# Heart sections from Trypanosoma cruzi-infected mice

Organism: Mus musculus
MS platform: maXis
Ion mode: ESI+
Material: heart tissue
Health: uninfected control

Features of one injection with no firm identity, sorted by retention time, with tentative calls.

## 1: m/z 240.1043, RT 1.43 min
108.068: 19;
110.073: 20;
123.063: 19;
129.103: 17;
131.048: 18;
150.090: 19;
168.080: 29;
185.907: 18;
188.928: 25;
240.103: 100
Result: Best ion formula, uncertain: C15H14NO2+. A better scan would help confirm this.

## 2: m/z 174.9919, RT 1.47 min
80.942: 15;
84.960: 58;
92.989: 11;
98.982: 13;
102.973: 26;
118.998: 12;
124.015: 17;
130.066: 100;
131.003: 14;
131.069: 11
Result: Reads as inorganic or metal-containing ion. A better scan would help confirm this. Confidence 0.77.

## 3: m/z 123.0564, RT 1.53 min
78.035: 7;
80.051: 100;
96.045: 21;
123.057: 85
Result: [M+H]+ of C6H6N2O; best candidate, uncertain: Nicotinamide, NC(=O)c1cccnc1. A better scan would help confirm this. Confidence 0.57.
Fragment ions: m/z 78.035 C5H4N+ (loss of CH3NO); m/z 80.051 C5H6N+ (loss of HNCO); m/z 96.045 C5H6NO+ (loss of HCN); m/z 123.057 C6H7N2O+ precursor
Possible structures for C6H6N2O [M+H]+ (probability): 0.57 Nicotinamide, NC(=O)c1cccnc1; 0.43 not listed
